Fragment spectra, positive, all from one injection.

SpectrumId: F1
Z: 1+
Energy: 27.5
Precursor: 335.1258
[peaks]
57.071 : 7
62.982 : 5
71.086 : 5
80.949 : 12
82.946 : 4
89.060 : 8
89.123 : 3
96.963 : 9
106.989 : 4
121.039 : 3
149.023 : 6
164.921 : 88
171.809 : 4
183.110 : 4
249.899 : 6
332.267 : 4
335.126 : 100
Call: Composition C19H20NaO4+; not identified further. This ion alone may not settle the call. RT = 12.0 min

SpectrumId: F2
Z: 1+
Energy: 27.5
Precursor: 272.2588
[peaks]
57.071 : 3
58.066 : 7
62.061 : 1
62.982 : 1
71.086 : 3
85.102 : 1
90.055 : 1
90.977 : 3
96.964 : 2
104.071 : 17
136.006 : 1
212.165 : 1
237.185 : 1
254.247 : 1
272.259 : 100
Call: Tentatively 2-(Dodecyldimethylammonio)acetate, CCCCCCCCCCCC[N+](C)(C)CC(=O)[O-] or a related isomer (C16H33NO2, [M+H]+). Class: Carboxylic acids and derivatives. RT = 12.0 min.
Possible structures for C16H33NO2 [M+H]+ (probability): 2-(Dodecyldimethylammonio)acetate, CCCCCCCCCCCC[N+](C)(C)CC(=O)[O-]: 0.70 | not listed: 0.30
Peak formulas, by exact mass: m/z 57.071 C4H9+ | m/z 58.066 C3H8N+ | m/z 71.086 C5H11+ | m/z 85.102 C6H13+ | m/z 90.055 C3H8NO2+ | m/z 104.071 C4H10NO2+ | m/z 272.259 C16H34NO2+ precursor

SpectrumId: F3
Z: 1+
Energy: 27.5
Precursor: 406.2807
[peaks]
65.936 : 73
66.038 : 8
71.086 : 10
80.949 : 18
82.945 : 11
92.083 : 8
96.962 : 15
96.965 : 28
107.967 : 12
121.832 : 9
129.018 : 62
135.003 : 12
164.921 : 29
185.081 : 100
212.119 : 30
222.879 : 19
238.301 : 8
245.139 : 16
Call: Composition C20H40NO7+; not identified further. This scan alone may not settle the call. RT = 12.0 min

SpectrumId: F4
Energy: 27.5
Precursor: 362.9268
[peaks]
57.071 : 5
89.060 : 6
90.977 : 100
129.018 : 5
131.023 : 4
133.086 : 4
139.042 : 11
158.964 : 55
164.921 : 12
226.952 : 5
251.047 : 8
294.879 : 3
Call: Reads as salt cluster ion (C5H5O10Na6+). RT = 12.0 min

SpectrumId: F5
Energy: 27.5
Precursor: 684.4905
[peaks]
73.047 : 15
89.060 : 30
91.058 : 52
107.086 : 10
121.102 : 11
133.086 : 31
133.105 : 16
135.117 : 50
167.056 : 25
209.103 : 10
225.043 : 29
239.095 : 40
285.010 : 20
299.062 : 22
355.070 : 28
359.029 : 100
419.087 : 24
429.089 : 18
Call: Low-mass fragments fit 133.086 C6H13O3+, 107.086 C8H11+, 89.060 C4H9O2+. The spectrum may be mixed. RT = 12.0 min

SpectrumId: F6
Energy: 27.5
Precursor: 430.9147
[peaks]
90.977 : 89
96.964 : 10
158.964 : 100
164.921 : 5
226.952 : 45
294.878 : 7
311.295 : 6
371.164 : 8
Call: Reads as salt cluster ion (C6H6O12Na7+). RT = 12.0 min

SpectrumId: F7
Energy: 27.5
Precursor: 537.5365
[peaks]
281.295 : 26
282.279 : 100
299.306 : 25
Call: Likely N-[2-(hexadecanoylamino)ethyl]hexadecanamide, CCCCCCCCCCCCCCCC(=O)NCCNC(=O)CCCCCCCCCCCCCCC or a close isomer (C34H68N2O2, [M+H]+). Class: Fatty Acyls. RT = 12.0 min.
Possible structures for C34H68N2O2 [M+H]+ (probability): N-[2-(hexadecanoylamino)ethyl]hexadecanamide, CCCCCCCCCCCCCCCC(=O)NCCNC(=O)CCCCCCCCCCCCCCC: 0.73 | 2-hexyl-N-[2-(2-hexyldecanoylamino)ethyl]decanamide, CCCCCCCCC(CCCCCC)C(=O)NCCNC(=O)C(CCCCCC)CCCCCCCC: 0.04 | not listed: 0.23
Peak formulas, by exact mass: m/z 281.295 C18H37N2+ | m/z 282.279 C18H36NO+ | m/z 299.306 C18H39N2O+

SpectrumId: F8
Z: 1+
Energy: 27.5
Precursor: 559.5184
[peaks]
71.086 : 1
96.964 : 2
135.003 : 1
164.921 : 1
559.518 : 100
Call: Reads as inorganic or metal-containing ion. This scan alone may not settle the call. RT = 12.0 min

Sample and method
Source: Homo sapiens
MS platform: Thermo Q Exactive Orbitrap
Study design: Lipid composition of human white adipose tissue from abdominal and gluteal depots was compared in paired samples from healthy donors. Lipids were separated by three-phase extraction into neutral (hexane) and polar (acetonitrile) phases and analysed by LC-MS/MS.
Sample metadata: clinical group: healthy; material: adipose tissue; extract: hexane phase (neutral lipids); extraction phase: HEX; chromatography: Reversed phase; Thermo Accucore C18 (150 x 2.1mm,2.6um)
Data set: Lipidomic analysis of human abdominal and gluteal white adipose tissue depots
